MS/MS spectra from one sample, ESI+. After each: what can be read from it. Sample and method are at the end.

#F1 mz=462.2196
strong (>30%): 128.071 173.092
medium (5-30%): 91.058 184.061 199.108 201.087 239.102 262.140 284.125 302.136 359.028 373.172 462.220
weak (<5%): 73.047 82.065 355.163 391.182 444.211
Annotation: Tentatively Ala-gamma-Glu-meso-Dap-Ala, CC(N)C(=O)NC(CCC(=O)NC(CCCC(N)C(=O)O)C(=O)NC(C)C(=O)O)C(=O)O or a related isomer (C18H31N5O9, [M+H]+). Likely class: Carboxylic acids and derivatives. tR 1.1 min.
Annotated peaks: 462.220: C18H32N5O9+ (precursor); 391.182: C15H27N4O8+; 373.172: C15H25N4O7+; 284.125: C12H18N3O5+; 262.140: C10H20N3O5+; 239.102: C11H15N2O4+; 201.087: C8H13N2O4+; 199.108: C9H15N2O3+; 184.061: C8H10NO4+; 173.092: C7H13N2O3+; 128.071: C6H10NO2+; 82.065: C5H8N+
Ranked candidates for C18H31N5O9 [M+H]+: Ala-gamma-Glu-meso-Dap-Ala, CC(N)C(=O)NC(CCC(=O)NC(CCCC(N)C(=O)O)C(=O)NC(C)C(=O)O)C(=O)O: 0.67; something else: 0.33

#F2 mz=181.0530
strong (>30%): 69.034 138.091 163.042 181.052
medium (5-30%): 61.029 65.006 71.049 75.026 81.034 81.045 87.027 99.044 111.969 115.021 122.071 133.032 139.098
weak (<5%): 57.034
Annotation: Likely formula C6H12O4S ([M+H]+, ion C6H13O4S+). tR 1.1 min.
Annotated peaks: 181.052: C6H13O4S+ (precursor); 163.042: C6H11O3S+; 133.032: C5H9O2S+; 115.021: C5H7OS+; 99.044: C5H7O2+; 87.027: C4H7S+; 81.034: C5H5O+; 75.026: C3H7S+; 71.049: C4H7O+; 69.034: C4H5O+; 65.006: CH5OS+; 61.029: C2H5O2+; 57.034: C3H5O+
Ranked candidates for C6H12O4S [M+H]+: C[S+]([O-])C=CC(O)C(O)CO (in silico): 0.07; 5-(hydroxymethyl)-3-methylsulfanyloxolane-2,4-diol, CSC1C(O)OC(CO)C1O: 0.04; 2-(hydroxymethyl)-4-methylsulfanyloxolane-3,4-diol, CSC1(O)COC(CO)C1O: 0.03; something else: 0.86

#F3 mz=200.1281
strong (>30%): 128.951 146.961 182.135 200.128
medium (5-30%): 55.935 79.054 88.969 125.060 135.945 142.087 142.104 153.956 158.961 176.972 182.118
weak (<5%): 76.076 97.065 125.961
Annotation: Composition C10H18NO3+; not identified further. This scan alone may not settle the call. Some main peaks are unassigned, so the spectrum may be mixed. tR 1.2 min.

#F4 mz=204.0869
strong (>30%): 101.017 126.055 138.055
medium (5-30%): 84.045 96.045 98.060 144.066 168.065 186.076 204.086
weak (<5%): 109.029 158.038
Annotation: Composition C8H14NO5+; not identified further. Likely class: Organooxygen compounds. tR 0.9 min.
Annotated peaks: 204.086: C8H14NO5+ (precursor); 186.076: C8H12NO4+; 168.065: C8H10NO3+; 144.066: C6H10NO3+; 138.055: C7H8NO2+; 126.055: C6H8NO2+; 98.060: C5H8NO+; 96.045: C5H6NO+; 84.045: C4H6NO+

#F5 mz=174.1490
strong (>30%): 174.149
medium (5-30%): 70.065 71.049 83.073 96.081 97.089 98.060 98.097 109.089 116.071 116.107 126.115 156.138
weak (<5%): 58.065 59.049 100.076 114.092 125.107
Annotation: Likely formula C9H19NO2 ([M+H]+, ion C9H20NO2+). This scan alone may not settle the call. tR 1.1 min.
Annotated peaks: 174.149: C9H20NO2+ (precursor); 156.138: C9H18NO+; 116.107: C6H14NO+; 116.071: C5H10NO2+; 114.092: C6H12NO+; 100.076: C5H10NO+; 98.097: C6H12N+; 96.081: C6H10N+; 71.049: C4H7O+; 70.065: C4H8N+; 59.049: C3H7O+; 58.065: C3H8N+
Ranked candidates: Triisopropanolamine, CC(O)CN(CC(C)O)CC(C)O as [M+H-H2O]+: 0.19; 1-(2,6-dimethylmorpholin-4-yl)propan-2-ol, CC(O)CN1CC(C)OC(C)C1 as [M+H]+: 0.06; something else: 0.75

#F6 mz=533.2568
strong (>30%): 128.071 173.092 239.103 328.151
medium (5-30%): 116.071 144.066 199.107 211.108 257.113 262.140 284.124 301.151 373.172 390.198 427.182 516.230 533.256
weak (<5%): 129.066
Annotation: Likely formula C21H36N6O10 ([M+H]+, ion C21H37N6O10+). tR 1.2 min.
Annotated peaks: 533.256: C21H37N6O10+ (precursor); 516.230: C21H34N5O10+; 427.182: C18H27N4O8+; 390.198: C15H28N5O7+; 373.172: C15H25N4O7+; 328.151: C14H22N3O6+; 301.151: C12H21N4O5+; 284.124: C12H18N3O5+; 262.140: C10H20N3O5+; 257.113: C11H17N2O5+; 239.103: C11H15N2O4+; 211.108: C10H15N2O3+; 199.107: C9H15N2O3+; 173.092: C7H13N2O3+; 144.066: C6H10NO3+; 129.066: C5H9N2O2+; 128.071: C6H10NO2+; 116.071: C5H10NO2+

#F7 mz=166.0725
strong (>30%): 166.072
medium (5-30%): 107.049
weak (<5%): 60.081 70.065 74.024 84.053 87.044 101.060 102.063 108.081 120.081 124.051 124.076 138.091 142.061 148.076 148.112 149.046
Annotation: Likely formula C6H7N5O ([M+H]+, ion C6H8N5O+). tR 1.1 min.

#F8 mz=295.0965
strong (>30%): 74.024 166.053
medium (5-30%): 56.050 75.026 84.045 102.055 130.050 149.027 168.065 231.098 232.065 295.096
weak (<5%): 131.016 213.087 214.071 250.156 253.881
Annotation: Tentatively gamma-Glutamyl-methionine sulfoxide, C[S+]([O-])CCC(NC(=O)CCC(N)C(=O)O)C(=O)O (C10H18N2O6S, [M+H]+). Likely class: Carboxylic acids and derivatives. tR 1.0 min.
Annotated peaks: 295.096: C10H19N2O6S+ (precursor); 232.065: C9H14NO4S+; 231.098: C9H15N2O5+; 213.087: C9H13N2O4+; 168.065: C8H10NO3+; 166.053: C5H12NO3S+; 149.027: C5H9O3S+; 130.050: C5H8NO3+; 102.055: C4H8NO2+; 84.045: C4H6NO+; 75.026: C3H7S+; 74.024: C2H4NO2+; 56.050: C3H6N+
Ranked candidates for C10H18N2O6S [M+H]+: gamma-Glutamyl-methionine sulfoxide, C[S+]([O-])CCC(NC(=O)CCC(N)C(=O)O)C(=O)O: 0.55; C[S+]([O-])CCC(NC(=O)C(N)CCC(=O)O)C(=O)O: 0.04; something else: 0.41

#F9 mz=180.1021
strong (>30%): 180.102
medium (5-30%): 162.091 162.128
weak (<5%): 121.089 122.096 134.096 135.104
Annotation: Likely formula C10H13NO2 ([M+H]+, ion C10H14NO2+). tR 1.2 min.

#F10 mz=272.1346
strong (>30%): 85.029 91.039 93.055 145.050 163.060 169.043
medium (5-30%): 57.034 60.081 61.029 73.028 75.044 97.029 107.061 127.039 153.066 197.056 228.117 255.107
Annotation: Tentatively 2-(alpha-galactosyl)glycerol, OCC(CO)OC1OC(CO)C(O)C(O)C1O or a related isomer (C9H18O8, [M+NH4]+). Likely class: Glycerolipids. tR 0.9 min.
Annotated peaks: 255.107: C9H19O8+; 163.060: C6H11O5+; 145.050: C6H9O4+; 127.039: C6H7O3+; 97.029: C5H5O2+; 93.055: C3H9O3+; 91.039: C3H7O3+; 85.029: C4H5O2+; 75.044: C3H7O2+; 73.028: C3H5O2+; 61.029: C2H5O2+; 57.034: C3H5O+
Ranked candidates for C9H18O8 [M+NH4]+: 2-(alpha-galactosyl)glycerol, OCC(CO)OC1OC(CO)C(O)C(O)C1O: 0.60; OCC(O)COC1OC(CO)C(O)C(O)C1O: 0.19; something else: 0.21

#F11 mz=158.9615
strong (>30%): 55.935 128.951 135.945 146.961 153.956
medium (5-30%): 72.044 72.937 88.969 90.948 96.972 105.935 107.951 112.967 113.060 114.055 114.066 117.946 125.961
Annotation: Reads as inorganic or metal-containing ion. tR 1.0 min.

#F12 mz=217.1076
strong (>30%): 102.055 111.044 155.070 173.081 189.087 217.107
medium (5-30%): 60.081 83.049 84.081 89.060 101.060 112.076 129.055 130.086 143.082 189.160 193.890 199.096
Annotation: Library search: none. No formula scored well. Neutral losses: H2O to 199.096. Small ions: 155.070 C8H11O3+, 143.082 C6H11N2O2+, 129.055 C6H9O3+, 112.076 C6H10NO+, 111.044 C6H7O2+, 101.060 C5H9O2+, 89.060 C4H9O2+, 84.081 C5H10N+, 83.049 C5H7O+, 60.081 C3H10N+. Commonly read as 89.060 (polyethylene glycol unit), though other structures fit. tR 0.9 min.

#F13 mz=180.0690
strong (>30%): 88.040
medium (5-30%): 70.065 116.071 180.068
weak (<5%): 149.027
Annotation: Likely 2-(methylamino)-4-methylsulfinylbutanoic acid, CNC(CC[S+](C)[O-])C(=O)O (C6H13NO3S, [M+H]+). tR 0.9 min.
Annotated peaks: 180.068: C6H14NO3S+ (precursor); 149.027: C5H9O3S+; 116.071: C5H10NO2+ from *CCC(NC)C(=O)O; 88.040: C3H6NO2+; 70.065: C4H8N+
Ranked candidates for C6H13NO3S [M+H]+: 2-(methylamino)-4-methylsulfinylbutanoic acid, CNC(CC[S+](C)[O-])C(=O)O: 0.74; something else: 0.26

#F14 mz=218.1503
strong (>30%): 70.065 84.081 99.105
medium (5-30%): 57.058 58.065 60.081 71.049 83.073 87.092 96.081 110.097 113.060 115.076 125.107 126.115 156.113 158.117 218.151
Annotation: Best ion formula, uncertain: C9H20N3O3+. tR 1.2 min.
Annotated peaks: 218.151: C9H20N3O3+ (precursor); 158.117: C8H16NO2+; 156.113: C7H14N3O+; 125.107: C7H13N2+; 115.076: C6H11O2+; 113.060: C6H9O2+; 110.097: C7H12N+; 96.081: C6H10N+; 87.092: C4H11N2+; 84.081: C5H10N+; 71.049: C4H7O+; 70.065: C4H8N+; 60.081: C3H10N+; 58.065: C3H8N+

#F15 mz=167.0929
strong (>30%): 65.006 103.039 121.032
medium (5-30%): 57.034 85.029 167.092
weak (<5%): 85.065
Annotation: Likely formula C6H14O5 ([M+H]+, ion C6H15O5+). tR 1.1 min.
Annotated peaks: 167.092: C6H15O5+ (precursor); 103.039: C4H7O3+; 85.065: C5H9O+; 85.029: C4H5O2+; 57.034: C3H5O+
Ranked candidates for C6H14O5 [M+H]+: Diglycerol, OCC(O)COCC(O)CO: 0.21; 2-(2-hydroxy-2-methoxyethoxy)-2-methoxyethanol, COC(O)COC(CO)OC: 0.11; hexane-1,2,3,4,6-pentol, OCCC(O)C(O)C(O)CO: 0.09; 1,1,2-trimethoxypropane-1,2-diol, COC(C)(O)C(O)(OC)OC: 0.07; Fucitol, CC(O)C(O)C(O)C(O)CO: 0.05; something else: 0.47

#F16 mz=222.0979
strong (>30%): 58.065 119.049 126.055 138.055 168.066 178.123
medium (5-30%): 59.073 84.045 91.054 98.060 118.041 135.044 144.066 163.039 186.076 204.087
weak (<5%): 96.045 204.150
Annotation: Tentatively N-acetylglucosamine, CC(=O)NC1C(O)OC(CO)C(O)C1O or a related isomer (C8H15NO6, [M+H]+). Likely class: Organooxygen compounds. tR 0.9 min.
Annotated peaks: 204.087: C8H14NO5+; 186.076: C8H12NO4+; 168.066: C8H10NO3+; 144.066: C6H10NO3+; 138.055: C7H8NO2+; 126.055: C6H8NO2+; 98.060: C5H8NO+; 96.045: C5H6NO+; 91.054: C7H7+; 84.045: C4H6NO+; 58.065: C3H8N+
Ranked candidates for C8H15NO6 [M+H]+: N-acetylglucosamine, CC(=O)NC1C(O)OC(CO)C(O)C1O: 0.19; N-Acetyl-D-Mannosamine, CC(=O)NC(C=O)C(O)C(O)C(O)CO: 0.11; something else: 0.70

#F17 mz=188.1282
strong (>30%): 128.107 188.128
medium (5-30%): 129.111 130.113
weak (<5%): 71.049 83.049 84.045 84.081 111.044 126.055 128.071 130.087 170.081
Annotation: Best ion formula, uncertain: C9H18NO3+. tR 1.1 min.
Annotated peaks: 188.128: C9H18NO3+ (precursor); 130.087: C6H12NO2+; 128.107: C7H14NO+; 128.071: C6H10NO2+; 111.044: C6H7O2+; 84.081: C5H10N+

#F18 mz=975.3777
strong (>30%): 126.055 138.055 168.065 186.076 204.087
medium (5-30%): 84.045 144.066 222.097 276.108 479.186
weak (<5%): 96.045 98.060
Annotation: Tentatively CC(=O)NC1C(O)OC(CO)C(OC2OC(CO)C(OC3OC(CO)C(OC4OC(CO)C(O)C(OC(C)C(=O)O)C4NC(C)=O)C(O)C3NC(C)=O)C(OC(C)C(=O)O)C2NC(C)=O)C1O or a related isomer (C38H62N4O25, [M+H]+). Likely class: Organooxygen compounds. tR 1.2 min.
Annotated peaks: 276.108: C11H18NO7+; 222.097: C8H16NO6+; 204.087: C8H14NO5+; 186.076: C8H12NO4+; 168.065: C8H10NO3+; 144.066: C6H10NO3+; 138.055: C7H8NO2+; 126.055: C6H8NO2+; 98.060: C5H8NO+; 84.045: C4H6NO+
Ranked candidates for C38H62N4O25 [M+H]+: CC(=O)NC1C(O)OC(CO)C(OC2OC(CO)C(OC3OC(CO)C(OC4OC(CO)C(O)C(OC(C)C(=O)O)C4NC(C)=O)C(O)C3NC(C)=O)C(OC(C)C(=O)O)C2NC(C)=O)C1O: 0.16; opyranose, CC(=O)NC1C(OC2C(CO)OC(OC3C(CO)OC(OC4C(CO)OC(O)C(NC(C)=O)C4OC(C)C(=O)O)C(NC(C)=O)C3O)C(NC(C)=O)C2OC(C)C(=O)O)OC(CO)C(O)C1O: 0.16; CC(=O)NC1C(O)OC(CO)C(OC2OC(CO)C(OC3OC(CO)C(OC4OC(CO)C(O)C(OC(=O)C(C)O)C4NC(C)=O)C(O)C3NC(C)=O)C(OC(=O)C(C)O)C2NC(C)=O)C1O: 0.09; something else: 0.59

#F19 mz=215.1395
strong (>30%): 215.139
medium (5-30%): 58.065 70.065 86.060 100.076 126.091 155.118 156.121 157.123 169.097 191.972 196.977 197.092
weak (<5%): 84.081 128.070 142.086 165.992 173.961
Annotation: Likely formula C10H18N2O3 ([M+H]+, ion C10H19N2O3+). tR 1.1 min.
Annotated peaks: 215.139: C10H19N2O3+ (precursor); 169.097: C8H13N2O2+; 157.123: C9H17O2+; 155.118: C8H15N2O+; 142.086: C7H12NO2+; 128.070: C6H10NO2+; 126.091: C7H12NO+; 100.076: C5H10NO+; 86.060: C4H8NO+; 84.081: C5H10N+; 70.065: C4H8N+; 58.065: C3H8N+
Ranked candidates for C10H18N2O3 [M+H]+: H-Pro-Val-OH, CC(C)C(NC(=O)C1CCCN1)C(=O)O: 0.12; something else: 0.88

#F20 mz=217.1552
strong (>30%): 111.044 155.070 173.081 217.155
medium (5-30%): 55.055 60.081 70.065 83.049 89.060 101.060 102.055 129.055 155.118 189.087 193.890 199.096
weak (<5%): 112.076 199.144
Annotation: Best ion formula, uncertain: C10H21N2O3+. This scan alone may not settle the call. tR 1.0 min.

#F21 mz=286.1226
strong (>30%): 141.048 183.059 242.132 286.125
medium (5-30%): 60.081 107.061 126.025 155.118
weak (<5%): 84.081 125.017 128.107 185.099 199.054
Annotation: Best ion formula, uncertain: C12H20N3O3S+. tR 1.1 min.
Annotated peaks: 286.125: C12H20N3O3S+ (precursor); 242.132: C11H20N3OS+; 185.099: C10H17OS+; 183.059: C8H11N2OS+; 155.118: C8H15N2O+; 141.048: C6H9N2S+; 125.017: C5H5N2S+; 107.061: C6H7N2+; 60.081: C3H10N+

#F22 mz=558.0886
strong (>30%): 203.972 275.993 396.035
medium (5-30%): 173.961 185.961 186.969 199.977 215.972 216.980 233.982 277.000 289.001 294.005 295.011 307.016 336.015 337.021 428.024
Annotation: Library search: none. No formula scored well. Neutral losses: C6H10O5 to 396.035, C12H20O10 to 233.982. tR 1.0 min.

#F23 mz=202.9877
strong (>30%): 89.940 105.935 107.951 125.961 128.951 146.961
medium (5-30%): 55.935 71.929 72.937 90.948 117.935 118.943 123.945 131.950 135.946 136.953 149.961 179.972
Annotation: Reads as inorganic or metal-containing ion. tR 0.9 min.

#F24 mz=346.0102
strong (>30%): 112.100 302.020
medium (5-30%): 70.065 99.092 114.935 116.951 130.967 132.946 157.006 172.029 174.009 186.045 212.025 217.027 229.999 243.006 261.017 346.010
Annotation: Likely iron adduct ion: FeC10H14N2O8+. tR 1.0 min.

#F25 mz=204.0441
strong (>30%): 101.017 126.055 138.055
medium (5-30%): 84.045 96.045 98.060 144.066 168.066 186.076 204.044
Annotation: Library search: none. No formula scored well. Small ions: 168.066 C8H10NO3+, 144.066 C6H10NO3+, 138.055 C7H8NO2+, 126.055 C6H8NO2+, 98.060 C5H8NO+, 96.045 C5H6NO+, 84.045 C4H6NO+. tR 0.9 min.

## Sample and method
Study organism: Cyanobacteria
Instrument: Q Exactive
Study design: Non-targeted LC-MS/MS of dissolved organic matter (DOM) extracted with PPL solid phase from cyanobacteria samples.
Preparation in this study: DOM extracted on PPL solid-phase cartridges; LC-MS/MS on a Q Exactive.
Extract: PPL solid phase extraction
Material: dissolved organic matter PPL extract
Data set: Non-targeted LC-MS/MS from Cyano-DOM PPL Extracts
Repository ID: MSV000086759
